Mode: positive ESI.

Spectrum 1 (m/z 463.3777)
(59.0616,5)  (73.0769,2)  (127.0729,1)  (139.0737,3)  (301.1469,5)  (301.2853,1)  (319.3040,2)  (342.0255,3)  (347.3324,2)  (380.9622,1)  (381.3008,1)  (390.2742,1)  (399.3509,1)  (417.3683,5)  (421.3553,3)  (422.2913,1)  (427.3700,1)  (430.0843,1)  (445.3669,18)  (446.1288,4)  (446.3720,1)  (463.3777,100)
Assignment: Mass differences fit H2O to 445.3669, CH2O2 to 417.3683. Ion formula probably C29H51O4+. This scan alone may not settle the call. Eluted at 4.4 min.

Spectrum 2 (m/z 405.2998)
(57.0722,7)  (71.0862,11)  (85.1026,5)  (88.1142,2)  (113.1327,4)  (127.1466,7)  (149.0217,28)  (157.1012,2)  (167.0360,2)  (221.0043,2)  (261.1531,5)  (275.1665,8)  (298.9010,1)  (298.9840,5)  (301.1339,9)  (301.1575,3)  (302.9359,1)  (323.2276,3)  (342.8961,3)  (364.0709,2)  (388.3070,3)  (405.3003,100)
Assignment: The ion is C25H41O4+. This scan alone may not settle the call. Eluted at 4.4 min.

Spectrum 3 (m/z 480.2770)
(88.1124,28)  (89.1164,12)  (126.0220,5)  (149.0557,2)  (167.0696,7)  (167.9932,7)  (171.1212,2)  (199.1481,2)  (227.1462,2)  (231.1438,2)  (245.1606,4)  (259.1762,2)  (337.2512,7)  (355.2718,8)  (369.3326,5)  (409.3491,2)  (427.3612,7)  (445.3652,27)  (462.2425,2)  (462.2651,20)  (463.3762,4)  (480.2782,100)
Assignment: Mass differences fit H2O to 462.2651. Fragments with one fitting formula: 88.1124 C5H14N+. No confident formula. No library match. Eluted at 3.8 min.

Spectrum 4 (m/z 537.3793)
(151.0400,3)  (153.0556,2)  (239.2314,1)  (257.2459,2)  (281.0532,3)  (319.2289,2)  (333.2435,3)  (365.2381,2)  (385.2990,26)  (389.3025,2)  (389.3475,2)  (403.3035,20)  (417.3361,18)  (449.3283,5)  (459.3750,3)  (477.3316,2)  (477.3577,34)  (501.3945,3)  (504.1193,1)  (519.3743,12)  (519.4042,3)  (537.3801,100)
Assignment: Mass differences fit C2H4O2 to 477.3577. Peaks explained: 477.3577 C29H49O5+, 403.3035 C22H43O6+. Ion formula probably C31H53O7+. Eluted at 4.0 min.

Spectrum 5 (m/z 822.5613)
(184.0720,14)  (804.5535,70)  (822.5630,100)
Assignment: Fragments: 804.5535 C46H79NO8P+, 184.0720 C5H15NO4P+. Likely the lipid PC 38:6;O (C46H80NO9P, [M+H]+). Eluted at 4.4 min.

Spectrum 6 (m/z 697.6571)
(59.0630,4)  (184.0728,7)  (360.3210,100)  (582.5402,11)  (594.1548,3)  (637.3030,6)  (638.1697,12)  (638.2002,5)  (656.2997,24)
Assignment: Ion formula probably C44H86N2NaO2+. This scan alone may not settle the call. Eluted at 4.6 min.

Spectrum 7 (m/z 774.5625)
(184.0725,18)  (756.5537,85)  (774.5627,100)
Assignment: A weak lead: PC 34:2;O, C42H80NO9P, [M+H]+. This scan alone may not settle the call. Eluted at 4.5 min.

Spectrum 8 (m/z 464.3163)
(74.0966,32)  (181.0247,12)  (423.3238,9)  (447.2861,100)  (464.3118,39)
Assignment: Mass differences fit NH3 to 447.2861. Fragments with one fitting formula: 74.0966 C4H12N+. Tentative formulas, best first: C23H47NO6P+ (63% of fragment height); C25H42N3O5+ (63% of fragment height). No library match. Eluted at 3.7 min.

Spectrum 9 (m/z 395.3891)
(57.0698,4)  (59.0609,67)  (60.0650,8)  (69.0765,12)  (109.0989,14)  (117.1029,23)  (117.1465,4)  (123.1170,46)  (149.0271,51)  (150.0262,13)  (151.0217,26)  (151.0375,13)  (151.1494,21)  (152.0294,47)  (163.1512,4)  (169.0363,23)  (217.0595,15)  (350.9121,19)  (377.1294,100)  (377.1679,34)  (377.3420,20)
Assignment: Fragments with one fitting formula: 123.1170 C9H15+, 117.1029 C5H13N2O+, 59.0609 C2H7N2+. No confident formula. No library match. Eluted at 3.9 min.

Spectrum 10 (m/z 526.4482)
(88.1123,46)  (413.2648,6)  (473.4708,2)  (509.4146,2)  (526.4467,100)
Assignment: Fragments with one fitting formula: 88.1123 C5H14N+. Tentative formulas, best first: C31H60NO5+ (41% of fragment height). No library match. Eluted at 4.1 min.

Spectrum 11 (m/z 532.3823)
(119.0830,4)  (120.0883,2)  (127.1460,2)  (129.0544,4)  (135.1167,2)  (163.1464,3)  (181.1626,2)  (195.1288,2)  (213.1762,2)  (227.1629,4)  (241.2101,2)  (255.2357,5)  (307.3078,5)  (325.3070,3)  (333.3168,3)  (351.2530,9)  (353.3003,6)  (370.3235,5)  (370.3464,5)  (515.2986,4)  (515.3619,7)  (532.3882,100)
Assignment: Fragments with one fitting formula: 135.1167 C10H15+. No confident formula. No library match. Eluted at 4.2 min.

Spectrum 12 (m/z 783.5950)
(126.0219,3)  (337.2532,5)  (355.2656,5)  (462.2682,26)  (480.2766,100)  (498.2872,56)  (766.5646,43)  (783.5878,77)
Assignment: Mass differences fit NH3 to 766.5646. Ion C44H83N2O7S+, likely [M+NH4]+ of C44H79NO7S; structure open. Eluted at 4.6 min.

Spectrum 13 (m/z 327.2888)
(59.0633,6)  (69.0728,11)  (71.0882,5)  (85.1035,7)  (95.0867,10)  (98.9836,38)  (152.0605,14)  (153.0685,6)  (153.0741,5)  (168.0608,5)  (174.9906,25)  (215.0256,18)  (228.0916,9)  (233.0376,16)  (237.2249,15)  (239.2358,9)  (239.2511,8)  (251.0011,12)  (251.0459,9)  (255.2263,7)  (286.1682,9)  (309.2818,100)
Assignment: Ion formula probably C20H39O3+. The call may need more than this one scan. Eluted at 3.8 min.

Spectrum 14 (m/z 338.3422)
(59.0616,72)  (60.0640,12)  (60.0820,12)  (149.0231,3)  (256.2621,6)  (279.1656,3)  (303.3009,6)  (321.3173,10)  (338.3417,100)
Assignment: The ion is C22H44NO+. This scan alone may not settle the call. Eluted at 4.1 min.

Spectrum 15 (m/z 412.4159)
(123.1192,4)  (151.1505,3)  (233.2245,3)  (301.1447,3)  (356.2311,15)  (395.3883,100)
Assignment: Mass differences fit NH3 to 395.3883. Ion formula probably C26H54NO2+. This ion alone may not settle the call. Eluted at 3.8 min.

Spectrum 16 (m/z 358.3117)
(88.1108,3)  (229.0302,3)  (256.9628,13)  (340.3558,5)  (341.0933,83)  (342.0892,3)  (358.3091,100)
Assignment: Ion formula probably C22H41NNaO+. This ion alone may not settle the call. Eluted at 3.9 min.

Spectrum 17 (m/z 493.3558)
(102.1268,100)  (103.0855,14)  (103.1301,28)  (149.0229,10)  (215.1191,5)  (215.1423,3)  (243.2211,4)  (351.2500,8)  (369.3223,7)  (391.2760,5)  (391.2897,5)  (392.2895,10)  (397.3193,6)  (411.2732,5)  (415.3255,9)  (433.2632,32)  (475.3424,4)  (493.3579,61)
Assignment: Fragments with one fitting formula: 103.0855 C4H11N2O+, 102.1268 C6H16N+. No confident formula. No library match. Eluted at 4.2 min.

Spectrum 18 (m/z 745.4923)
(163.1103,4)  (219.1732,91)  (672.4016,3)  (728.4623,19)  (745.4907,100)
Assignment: Mass differences fit NH3 to 728.4623. Fragments: 728.4623 C44H62N3O6+, 219.1732 C15H23O+. Tentatively CC(C)(C)c1cc(Cn2c(=O)n(Cc3cc(C(C)(C)C)c(O)c(C(C)(C)C)c3)c(=O)n(Cc3cc(C(C)(C)C)c(O)c(C(C)(C)C)c3)c2=O)ccc1O (C44H61N3O6, [M+NH4]+). Likely class: Benzene and substituted derivatives. Eluted at 4.3 min.
Chance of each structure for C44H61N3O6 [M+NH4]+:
- 67% CC(C)(C)c1cc(Cn2c(=O)n(Cc3cc(C(C)(C)C)c(O)c(C(C)(C)C)c3)c(=O)n(Cc3cc(C(C)(C)C)c(O)c(C(C)(C)C)c3)c2=O)ccc1O
- 33% none of these

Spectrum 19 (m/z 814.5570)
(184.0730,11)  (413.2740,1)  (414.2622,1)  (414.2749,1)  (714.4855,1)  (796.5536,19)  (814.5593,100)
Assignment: Fragment formulas: 796.5536 C44H79NO9P+, 414.2749 C22H41NO4P+, 184.0730 C5H15NO4P+. Ion C44H81NO10P+, likely [M+H]+ of C44H80NO10P; structure open. Likely class: Glycerophospholipids. Eluted at 3.8 min.

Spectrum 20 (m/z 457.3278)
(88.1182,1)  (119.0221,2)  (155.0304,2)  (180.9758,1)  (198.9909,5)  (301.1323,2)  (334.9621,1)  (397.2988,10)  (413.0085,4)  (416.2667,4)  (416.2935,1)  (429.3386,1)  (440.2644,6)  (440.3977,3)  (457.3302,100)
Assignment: Ion formula probably C27H46NaO4+. This ion alone may not settle the call. Eluted at 4.6 min.

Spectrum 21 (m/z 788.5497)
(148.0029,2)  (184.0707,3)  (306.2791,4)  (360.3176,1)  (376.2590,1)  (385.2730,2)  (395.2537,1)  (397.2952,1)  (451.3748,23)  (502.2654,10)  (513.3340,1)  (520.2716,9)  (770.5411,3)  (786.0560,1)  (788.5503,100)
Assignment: Ion C44H79NNaO7S+, likely [M+Na]+ of C44H79NO7S; structure open. This ion alone may not settle the call. Eluted at 4.6 min.

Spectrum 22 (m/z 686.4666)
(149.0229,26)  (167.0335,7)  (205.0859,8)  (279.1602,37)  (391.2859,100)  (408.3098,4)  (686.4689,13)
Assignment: Ion formula probably C40H64NO8+. This ion alone may not settle the call. Eluted at 4.0 min.

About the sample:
Organism: Mus musculus
Study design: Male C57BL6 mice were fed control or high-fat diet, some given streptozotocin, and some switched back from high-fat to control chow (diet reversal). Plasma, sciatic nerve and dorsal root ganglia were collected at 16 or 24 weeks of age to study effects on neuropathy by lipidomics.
Strain: C57BL/6
Treatment: control diet
Material: plasma
Time: 24 weeks of age
Project: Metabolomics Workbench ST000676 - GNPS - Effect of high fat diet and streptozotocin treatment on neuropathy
